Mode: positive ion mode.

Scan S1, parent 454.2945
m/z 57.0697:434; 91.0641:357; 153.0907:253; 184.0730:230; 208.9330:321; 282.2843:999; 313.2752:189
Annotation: Ion formula probably C21H45NO7P+.

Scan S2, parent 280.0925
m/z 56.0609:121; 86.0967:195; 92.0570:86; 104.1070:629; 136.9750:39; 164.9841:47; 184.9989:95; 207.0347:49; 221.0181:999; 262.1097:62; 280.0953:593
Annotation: Neutral losses: C3H9N to 221.0181. Low-mass fragments fit 104.1070 C5H14NO+, 86.0967 C5H12N+. Commonly read as 104.1070 (choline), 86.0967 (leucine or isoleucine immonium), though other structures fit. Tentative formulas, best first: C8H20NNaO6P+ (55% of fragment height). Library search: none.

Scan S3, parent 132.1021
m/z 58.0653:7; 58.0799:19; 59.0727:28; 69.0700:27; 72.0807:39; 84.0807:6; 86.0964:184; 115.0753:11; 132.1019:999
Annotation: [M+H]+ of C6H13NO2; a weak lead is Leucine, CC(C)CC(N)C(=O)O or something close to it.
Peak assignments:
  69.0700 C5H9+ loss of CH5NO2
  72.0807 C4H10N+ loss of C2H4O2
  86.0964 C5H12N+ loss of CH2O2
  115.0753 C6H11O2+ loss of NH3
  132.1019 C6H14NO2+ precursor
Chance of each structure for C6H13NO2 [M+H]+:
  Leucine, CC(C)CC(N)C(=O)O 0.53
  Isoleucine, CCC(C)C(N)C(=O)O 0.09
  other 0.38

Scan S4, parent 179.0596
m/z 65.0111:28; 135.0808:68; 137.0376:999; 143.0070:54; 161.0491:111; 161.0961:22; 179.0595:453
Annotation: Neutral losses: H2O to 161.0491. No confident formula. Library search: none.

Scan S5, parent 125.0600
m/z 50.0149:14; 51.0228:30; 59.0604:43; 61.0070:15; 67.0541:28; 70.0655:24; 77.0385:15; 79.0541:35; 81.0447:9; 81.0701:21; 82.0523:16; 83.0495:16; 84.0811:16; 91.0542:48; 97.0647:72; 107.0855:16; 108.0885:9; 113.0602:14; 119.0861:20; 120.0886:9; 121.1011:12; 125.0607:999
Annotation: Neutral losses: CO to 97.0647, C2H2O to 83.0495, CO2 to 81.0701, CH2O2 to 79.0541. Low-mass fragments fit 97.0647 C6H9O+, 91.0542 C7H7+, 83.0495 C5H7O+, 81.0701 C6H9+, 81.0447 C4H5N2+, 79.0541 C6H7+, 77.0385 C6H5+, 67.0541 C5H7+, 59.0604 C2H7N2+, 51.0228 C4H3+. Commonly read as 91.0542 (benzyl or tropylium), though other structures fit. No confident formula. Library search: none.

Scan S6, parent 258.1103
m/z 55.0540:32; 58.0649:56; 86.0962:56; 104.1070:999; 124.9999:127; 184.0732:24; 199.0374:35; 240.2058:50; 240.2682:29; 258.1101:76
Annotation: Tentative formulas, best first: C8H21NO6P+ (83% of fragment height); C10H21KNO4+ (83% of fragment height); C13H17NNaO3+ (83% of fragment height). Assuming C8H21NO6P+: fragments: 124.9999 C2H6O4P+, 104.1070 C5H14NO+, 86.0962 C5H12N+, 58.0649 C3H8N+. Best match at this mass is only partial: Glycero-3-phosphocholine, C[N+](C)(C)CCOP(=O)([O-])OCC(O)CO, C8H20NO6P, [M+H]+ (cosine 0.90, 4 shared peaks).

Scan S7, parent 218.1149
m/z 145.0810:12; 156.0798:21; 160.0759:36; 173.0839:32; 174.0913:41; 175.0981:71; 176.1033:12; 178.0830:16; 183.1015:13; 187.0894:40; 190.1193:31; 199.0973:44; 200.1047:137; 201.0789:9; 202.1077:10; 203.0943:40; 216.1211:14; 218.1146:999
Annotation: Neutral losses: H2O to 200.1047, CO to 190.1193. No confident formula. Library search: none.

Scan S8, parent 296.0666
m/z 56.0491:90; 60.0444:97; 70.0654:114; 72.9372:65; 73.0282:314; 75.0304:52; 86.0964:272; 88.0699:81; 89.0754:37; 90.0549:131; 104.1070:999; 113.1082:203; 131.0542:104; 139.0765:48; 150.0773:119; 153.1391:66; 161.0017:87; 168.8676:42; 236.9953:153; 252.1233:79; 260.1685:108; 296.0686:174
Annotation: [M+K]+ of C8H20NO6P; a weak lead is Glycero-3-phosphocholine, C[N+](C)(C)CCOP(=O)([O-])OCC(O)CO or something close to it.
Peak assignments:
  56.0491 C3H6N+
  60.0444 C2H6NO+
  70.0654 C4H8N+
  73.0282 C3H5O2+
  86.0964 C5H12N+
  90.0549 C3H8NO2+
  104.1070 C5H14NO+
  296.0686 C8H20KNO6P+ precursor
Chance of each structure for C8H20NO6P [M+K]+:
  Glycero-3-phosphocholine, C[N+](C)(C)CCOP(=O)([O-])OCC(O)CO 0.39
  other 0.61
